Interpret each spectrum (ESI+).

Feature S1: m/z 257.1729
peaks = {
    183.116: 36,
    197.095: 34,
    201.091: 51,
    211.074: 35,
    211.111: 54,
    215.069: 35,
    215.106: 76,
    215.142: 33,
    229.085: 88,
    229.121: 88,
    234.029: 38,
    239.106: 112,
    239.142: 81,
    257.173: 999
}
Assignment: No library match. Formula: undetermined. It comes off at 6.8 min.

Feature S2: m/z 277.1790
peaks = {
    97.064: (31, "C6H9O+"),
    109.064: (77, "C7H9O+"),
    111.080: (25, "C7H11O+"),
    121.101: (59, "C9H13+"),
    123.080: (188, "C8H11O+"),
    139.111: (32, "C9H15O+"),
    149.096: (28, "C10H13O+"),
    167.106: (53, "C10H15O2+"),
    173.132: (29, "C13H17+"),
    213.163: (142, "C16H21+"),
    231.174: (578, "C16H23O+"),
    232.177: 48,
    259.168: (43, "C17H23O2+"),
    277.179: (999, "C17H25O3+ (precursor)")
}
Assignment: [M+H]+ of C17H24O3; best candidate, uncertain: 13-Keto-8(14)-Podocarpen-18-oic acid, CC1(C(=O)O)CCCC2(C)C3CCC(=O)C=C3CCC12. It comes off at 6.9 min.
Candidates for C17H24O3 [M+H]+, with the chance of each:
- 13-Keto-8(14)-Podocarpen-18-oic acid, CC1(C(=O)O)CCCC2(C)C3CCC(=O)C=C3CCC12 0.60
- CC1(C(=O)O)CCC2C(CCC3=CC(=O)CCC32C)C1 0.04
- CC(C)=C1CC(C)(C(=O)O)C23CCCC12CC(=O)CC3 0.03
- not listed 0.33

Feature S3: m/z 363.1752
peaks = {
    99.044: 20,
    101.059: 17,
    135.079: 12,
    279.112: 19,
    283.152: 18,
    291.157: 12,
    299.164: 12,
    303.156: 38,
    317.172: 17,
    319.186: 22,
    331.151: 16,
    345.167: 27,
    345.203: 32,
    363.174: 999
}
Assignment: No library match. Formula: undetermined. Neutral losses: CO2 to 319.186. Fragments with one fitting formula: 101.059 C5H9O2+, 99.044 C5H7O2+. It comes off at 6.9 min.

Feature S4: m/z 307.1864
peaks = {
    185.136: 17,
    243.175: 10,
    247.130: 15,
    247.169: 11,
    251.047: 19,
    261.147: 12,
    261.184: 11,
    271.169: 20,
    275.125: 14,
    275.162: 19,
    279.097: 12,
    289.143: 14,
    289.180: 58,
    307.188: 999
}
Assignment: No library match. Formula: undetermined. It comes off at 7.1 min.

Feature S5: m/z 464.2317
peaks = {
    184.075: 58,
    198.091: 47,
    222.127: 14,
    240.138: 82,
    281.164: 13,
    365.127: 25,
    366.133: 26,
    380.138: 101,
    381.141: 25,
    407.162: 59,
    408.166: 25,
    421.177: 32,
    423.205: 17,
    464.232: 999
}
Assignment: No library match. Tentative formulas, best first: C30H30N3O2+ (score 0.51, explains 70%). If right, neutral C30H29N3O2, [M+H]+. Under C30H30N3O2+: assigned ions: 423.205 C28H27N2O2+, 380.138 C24H18N3O2+, 365.127 C24H17N2O2+, 281.164 C18H21N2O+, 240.138 C16H18NO+, 222.127 C16H16N+, 198.091 C13H12NO+, 184.075 C12H10NO+. It comes off at 7.2 min.

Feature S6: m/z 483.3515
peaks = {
    57.034: (42, "C3H5O+"),
    59.047: 197,
    59.050: (849, "C3H7O+"),
    97.064: 33,
    99.080: (50, "C6H11O+"),
    101.096: (42, "C6H13O+"),
    115.075: (128, "C6H11O2+"),
    117.090: (999, "C6H13O2+"),
    135.100: 33,
    175.133: (199, "C9H19O3+"),
    179.033: 31,
    229.139: 94,
    233.173: 32
}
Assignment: [M+H]+ of C24H50O9; best candidate, uncertain: PPG (8), CC(O)COC(C)COC(C)COC(C)COC(C)COC(C)COC(C)COC(C)CO. Class: Organooxygen compounds. It comes off at 7.2 min.
Candidates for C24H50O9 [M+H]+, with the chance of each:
- PPG (8), CC(O)COC(C)COC(C)COC(C)COC(C)COC(C)COC(C)COC(C)CO 0.67
- not listed 0.33

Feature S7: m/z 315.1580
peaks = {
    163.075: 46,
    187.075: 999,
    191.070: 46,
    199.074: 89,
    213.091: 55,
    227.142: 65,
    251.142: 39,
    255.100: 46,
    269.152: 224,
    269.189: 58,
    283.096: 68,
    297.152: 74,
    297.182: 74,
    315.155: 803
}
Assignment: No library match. Tentative formulas, best first: C19H23O4+ (score 0.89, explains 64%). If right, neutral C19H22O4, [M+H]+. Under C19H23O4+: peaks explained: 269.152 C18H21O2+, 255.100 C16H15O3+, 227.142 C16H19O+, 213.091 C14H13O2+, 199.074 C13H11O2+, 191.070 C11H11O3+, 187.075 C12H11O2+, 163.075 C10H11O2+. Neutral losses: CH2O2 to 269.152. It comes off at 7.2 min.

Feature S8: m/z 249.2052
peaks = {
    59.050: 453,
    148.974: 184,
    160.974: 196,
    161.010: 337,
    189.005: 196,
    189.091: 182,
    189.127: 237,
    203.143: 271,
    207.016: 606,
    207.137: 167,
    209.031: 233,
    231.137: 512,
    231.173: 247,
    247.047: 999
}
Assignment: Ion formula probably C13H29O4+. This spectrum alone may not be enough to confirm it. It comes off at 7.3 min.

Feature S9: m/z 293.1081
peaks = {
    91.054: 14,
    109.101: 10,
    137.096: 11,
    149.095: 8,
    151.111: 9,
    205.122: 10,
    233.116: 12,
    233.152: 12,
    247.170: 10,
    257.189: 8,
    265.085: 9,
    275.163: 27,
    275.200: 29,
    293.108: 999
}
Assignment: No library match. Formula: undetermined. Fragments with one fitting formula: 91.054 C7H7+. Commonly read as 91.054 (benzyl or tropylium), though other structures fit. It comes off at 7.4 min.

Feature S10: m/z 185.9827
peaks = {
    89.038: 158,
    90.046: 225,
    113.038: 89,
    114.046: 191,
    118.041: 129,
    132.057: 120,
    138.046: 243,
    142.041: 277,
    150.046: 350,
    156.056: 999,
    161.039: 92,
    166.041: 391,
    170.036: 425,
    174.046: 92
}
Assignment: Likely inorganic or metal-containing ion. A better scan would help confirm this. It comes off at 7.5 min.

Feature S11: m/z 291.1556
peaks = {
    163.111: (20, "C11H15O+"),
    173.132: (24, "C13H17+"),
    179.106: (23, "C11H15O2+"),
    207.136: 22,
    217.158: (19, "C15H21O+"),
    231.137: (37, "C15H19O2+"),
    231.174: 19,
    245.153: (28, "C16H21O2+"),
    245.189: 21,
    255.173: 25,
    263.106: 21,
    273.148: (51, "C17H21O3+"),
    273.184: 112,
    291.157: (999, "C17H23O4+ (precursor)")
}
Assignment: Ion formula probably C17H23O4+. It comes off at 7.5 min.

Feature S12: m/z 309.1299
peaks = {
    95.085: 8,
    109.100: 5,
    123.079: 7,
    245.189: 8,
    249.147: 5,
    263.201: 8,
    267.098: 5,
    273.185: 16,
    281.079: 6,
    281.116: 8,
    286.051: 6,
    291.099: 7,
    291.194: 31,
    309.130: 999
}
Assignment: Ion formula probably C14H22NaO6+. Another ion of the same compound would help confirm this. It comes off at 7.6 min.

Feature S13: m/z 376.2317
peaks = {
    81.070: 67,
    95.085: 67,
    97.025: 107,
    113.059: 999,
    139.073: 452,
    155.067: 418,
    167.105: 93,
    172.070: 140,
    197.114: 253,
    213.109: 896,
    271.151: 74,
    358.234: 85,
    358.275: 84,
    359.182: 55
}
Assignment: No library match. Formula: undetermined. Fragments with one fitting formula: 113.059 C6H9O2+, 81.070 C6H9+. It comes off at 7.6 min.

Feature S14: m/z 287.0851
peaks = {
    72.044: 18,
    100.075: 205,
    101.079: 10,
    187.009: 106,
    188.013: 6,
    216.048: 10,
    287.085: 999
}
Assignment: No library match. Formula: undetermined. Fragments with one fitting formula: 100.075 C5H10NO+, 72.044 C3H6NO+. It comes off at 7.6 min.

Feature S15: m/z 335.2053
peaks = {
    99.044: (137, "C5H7O2+"),
    101.059: (282, "C5H9O2+"),
    129.054: (540, "C6H9O3+"),
    173.080: (999, "C8H13O4+"),
    187.094: 133,
    196.066: 59,
    205.000: 102,
    207.015: 533,
    263.078: 76,
    271.204: 79,
    275.164: 52,
    299.200: 53,
    317.173: 62,
    317.210: 148
}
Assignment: Ion formula probably C16H31O7+. A better scan would help confirm this. It comes off at 7.7 min.
Candidates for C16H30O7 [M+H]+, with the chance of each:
- 6-[2-[2-(2-butoxyethoxy)ethoxy]ethoxy]-6-oxohexanoic acid, CCCCOCCOCCOCCOC(=O)CCCCC(=O)O 0.27
- 6-[2-(4,4-diethoxybutoxy)ethoxy]-6-oxohexanoic acid, CCOC(CCCOCCOC(=O)CCCCC(=O)O)OCC 0.03
- not listed 0.70

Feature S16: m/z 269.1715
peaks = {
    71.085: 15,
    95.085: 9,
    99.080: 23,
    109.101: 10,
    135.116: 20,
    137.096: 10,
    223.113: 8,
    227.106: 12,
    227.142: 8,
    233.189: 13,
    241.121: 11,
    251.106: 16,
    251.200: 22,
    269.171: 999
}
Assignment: Ion formula probably C13H26NaO4+. This spectrum alone may not be enough to confirm it. It comes off at 7.7 min.

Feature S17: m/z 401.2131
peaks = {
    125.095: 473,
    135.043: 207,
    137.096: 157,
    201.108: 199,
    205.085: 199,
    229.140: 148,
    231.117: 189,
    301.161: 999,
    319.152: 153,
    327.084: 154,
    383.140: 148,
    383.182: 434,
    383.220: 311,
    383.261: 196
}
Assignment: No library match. Formula: undetermined. Fragments with one fitting formula: 137.096 C9H13O+, 125.095 C8H13O+. It comes off at 7.8 min.

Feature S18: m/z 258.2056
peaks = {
    163.147: (136, "C12H19+"),
    173.132: (77, "C13H17+"),
    180.174: (119, "C12H22N+"),
    181.158: (128, "C12H21O+"),
    190.041: 112,
    198.185: (71, "C12H24NO+"),
    214.041: 305,
    222.045: 86,
    226.179: (999, "C13H24NO2+"),
    227.164: (65, "C13H23O3+"),
    228.056: 157,
    238.041: 237,
    242.035: 231,
    255.022: 77
}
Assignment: Ion C14H28NO3+, likely [M+H]+ of C14H27NO3; structure open. A better scan would help confirm this. It comes off at 7.9 min.

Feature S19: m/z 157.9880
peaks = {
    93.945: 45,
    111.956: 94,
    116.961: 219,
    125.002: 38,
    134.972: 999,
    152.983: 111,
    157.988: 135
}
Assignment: Likely inorganic or metal-containing ion. It comes off at 8.0 min.

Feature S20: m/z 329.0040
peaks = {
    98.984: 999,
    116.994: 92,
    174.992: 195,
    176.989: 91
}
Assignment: Ion formula probably C9H19Cl3O4P+. The selected precursor is its M+2 isotope peak. It comes off at 8.1 min.

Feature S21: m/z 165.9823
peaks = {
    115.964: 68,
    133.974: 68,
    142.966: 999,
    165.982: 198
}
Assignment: Likely inorganic or metal-containing ion. It comes off at 8.1 min.

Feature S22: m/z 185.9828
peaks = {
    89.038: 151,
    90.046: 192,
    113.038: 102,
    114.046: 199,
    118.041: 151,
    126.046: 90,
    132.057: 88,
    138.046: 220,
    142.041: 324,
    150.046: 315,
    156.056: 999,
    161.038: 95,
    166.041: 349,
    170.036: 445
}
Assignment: Likely inorganic or metal-containing ion. A better scan would help confirm this. It comes off at 8.2 min.

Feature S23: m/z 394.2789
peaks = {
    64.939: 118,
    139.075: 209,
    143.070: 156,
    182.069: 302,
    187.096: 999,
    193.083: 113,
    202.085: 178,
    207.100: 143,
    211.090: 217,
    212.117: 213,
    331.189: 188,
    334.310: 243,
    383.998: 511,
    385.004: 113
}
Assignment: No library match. Formula: undetermined. Fragments with one fitting formula: 143.070 C7H11O3+, 139.075 C8H11O2+. It comes off at 8.2 min.

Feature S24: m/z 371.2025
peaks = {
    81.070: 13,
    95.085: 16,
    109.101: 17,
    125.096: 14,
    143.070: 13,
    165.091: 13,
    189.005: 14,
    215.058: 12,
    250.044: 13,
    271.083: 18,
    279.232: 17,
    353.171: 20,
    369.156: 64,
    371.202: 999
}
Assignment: Ion formula probably C17H32NaO7+. Another ion of the same compound would help confirm this. It comes off at 8.2 min.

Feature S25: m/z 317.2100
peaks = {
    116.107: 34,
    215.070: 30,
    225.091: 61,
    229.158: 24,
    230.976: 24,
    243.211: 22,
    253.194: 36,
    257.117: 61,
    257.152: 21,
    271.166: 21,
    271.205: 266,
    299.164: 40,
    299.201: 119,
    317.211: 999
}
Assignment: Ion formula C20H29O3+; adduct and structure open. It comes off at 8.2 min.

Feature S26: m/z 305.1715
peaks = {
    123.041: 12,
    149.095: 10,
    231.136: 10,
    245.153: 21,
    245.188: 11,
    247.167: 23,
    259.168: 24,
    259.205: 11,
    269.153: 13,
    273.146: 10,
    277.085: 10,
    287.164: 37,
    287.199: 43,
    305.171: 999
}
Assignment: Ion formula probably C16H26NaO4+. A better scan would help confirm this. It comes off at 8.3 min.

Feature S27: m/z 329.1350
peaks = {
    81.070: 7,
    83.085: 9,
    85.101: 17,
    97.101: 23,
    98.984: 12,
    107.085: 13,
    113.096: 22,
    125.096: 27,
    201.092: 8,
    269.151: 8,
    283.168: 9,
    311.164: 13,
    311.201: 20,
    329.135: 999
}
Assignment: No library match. Tentative formulas, best first: C12H26O8P+ (score 0.25, explains 60%). Fragments with one fitting formula: 125.096 C8H13O+, 113.096 C7H13O+, 107.085 C8H11+, 97.101 C7H13+, 85.101 C6H13+, 83.085 C6H11+, 81.070 C6H9+. It comes off at 8.3 min.

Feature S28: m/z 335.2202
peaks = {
    121.101: (13, "C9H13+"),
    201.164: (15, "C15H21+"),
    215.106: 14,
    257.116: 16,
    261.111: 42,
    271.204: (14, "C19H27O+"),
    285.110: 14,
    289.146: 20,
    289.178: (17, "C18H25O3+"),
    299.199: (20, "C20H27O2+"),
    303.157: 19,
    317.174: 19,
    317.211: (39, "C20H29O3+"),
    335.219: (999, "C20H31O4+ (precursor)")
}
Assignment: Ion formula probably C20H31O4+. It comes off at 8.4 min.

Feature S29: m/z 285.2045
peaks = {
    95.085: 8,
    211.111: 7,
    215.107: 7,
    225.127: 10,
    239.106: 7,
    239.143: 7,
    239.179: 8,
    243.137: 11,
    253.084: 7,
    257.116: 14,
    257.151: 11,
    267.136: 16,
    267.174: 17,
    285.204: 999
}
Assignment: Ion formula probably C16H29O4+. Another ion of the same compound would help confirm this. It comes off at 8.4 min.

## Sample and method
Source given for the study: environmental samples
Instrument: LTQ Orbitrap Elite
This injection: method: LC-MS/MS positive mode, LTQ Orbitrap Elite; setting: coastal air; site: Imperial Beach; material: aerosol; latitude and longitude as deposited: 32.58 N, 117.13 W
Title: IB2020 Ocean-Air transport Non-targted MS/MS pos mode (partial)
